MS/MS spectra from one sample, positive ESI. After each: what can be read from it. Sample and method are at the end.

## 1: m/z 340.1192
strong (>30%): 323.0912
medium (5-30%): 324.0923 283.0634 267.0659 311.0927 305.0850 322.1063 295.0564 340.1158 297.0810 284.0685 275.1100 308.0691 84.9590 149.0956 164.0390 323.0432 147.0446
Tentative formulas, best first: C19H18NO5+ (score 0.86, explains 48%). RT = 216 s

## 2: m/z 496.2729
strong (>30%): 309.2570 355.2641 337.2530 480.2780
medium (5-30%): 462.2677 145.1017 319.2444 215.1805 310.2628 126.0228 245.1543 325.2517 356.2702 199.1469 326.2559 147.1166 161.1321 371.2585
By mass alone: 145.1017 C11H13+. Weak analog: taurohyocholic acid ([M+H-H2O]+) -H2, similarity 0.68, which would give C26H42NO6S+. RT = 280 s

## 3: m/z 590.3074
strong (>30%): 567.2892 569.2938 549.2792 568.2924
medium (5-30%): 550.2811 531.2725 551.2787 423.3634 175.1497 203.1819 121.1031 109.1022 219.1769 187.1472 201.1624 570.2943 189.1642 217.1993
By mass alone: 109.1022 C8H13+. RT = 439 s

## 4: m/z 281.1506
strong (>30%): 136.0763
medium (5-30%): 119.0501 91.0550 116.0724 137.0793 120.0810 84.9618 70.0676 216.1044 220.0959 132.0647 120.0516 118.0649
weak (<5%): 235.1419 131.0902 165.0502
Ion C14H21N2O4+, likely [M+H]+ of C14H20N2O4; structure open. Likely class: Carboxylic acids and derivatives. A better scan would help confirm this. Confidence 0.91. RT = 39 s.
Chance of each structure for C14H20N2O4 [M+H]+: Val-Tyr, CC(C)C(N)C(=O)NC(Cc1ccc(O)cc1)C(=O)O, p=0.07; 2-(5-aminopentanoylamino)-3-(4-hydroxyphenyl)propanoic acid, NCCCCC(=O)NC(Cc1ccc(O)cc1)C(=O)O, p=0.03; something else, p=0.90

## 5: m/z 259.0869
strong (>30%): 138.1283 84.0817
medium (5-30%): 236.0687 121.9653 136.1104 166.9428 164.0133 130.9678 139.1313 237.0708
By mass alone: 138.1283 C9H16N+, 84.0817 C5H10N+. RT = 218 s

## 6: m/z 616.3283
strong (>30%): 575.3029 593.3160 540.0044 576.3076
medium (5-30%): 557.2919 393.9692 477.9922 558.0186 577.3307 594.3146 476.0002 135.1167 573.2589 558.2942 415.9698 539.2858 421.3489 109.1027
By mass alone: 135.1167 C10H15+. RT = 386 s

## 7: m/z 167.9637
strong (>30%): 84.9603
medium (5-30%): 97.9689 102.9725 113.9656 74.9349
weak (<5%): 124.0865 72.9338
Likely inorganic or metal-containing ion. Confidence 0.80. RT = 735 s

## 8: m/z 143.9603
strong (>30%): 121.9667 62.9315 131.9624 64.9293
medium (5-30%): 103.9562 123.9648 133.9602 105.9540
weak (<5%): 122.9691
Likely inorganic or metal-containing ion. Confidence 0.80. RT = 491 s

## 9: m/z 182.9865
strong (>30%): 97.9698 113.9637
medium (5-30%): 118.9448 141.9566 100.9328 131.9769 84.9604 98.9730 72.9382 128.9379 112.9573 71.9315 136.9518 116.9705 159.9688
Likely inorganic or metal-containing ion. Confidence 0.80. RT = 49 s

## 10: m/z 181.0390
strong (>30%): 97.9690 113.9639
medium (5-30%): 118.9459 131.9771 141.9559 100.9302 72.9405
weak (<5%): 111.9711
Likely inorganic or metal-containing ion. Confidence 0.80. RT = 69 s

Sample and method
Organism: Acinonyx jubatus
Acquired on: maXis
Sample: material: feces; health: healthy
Dataset: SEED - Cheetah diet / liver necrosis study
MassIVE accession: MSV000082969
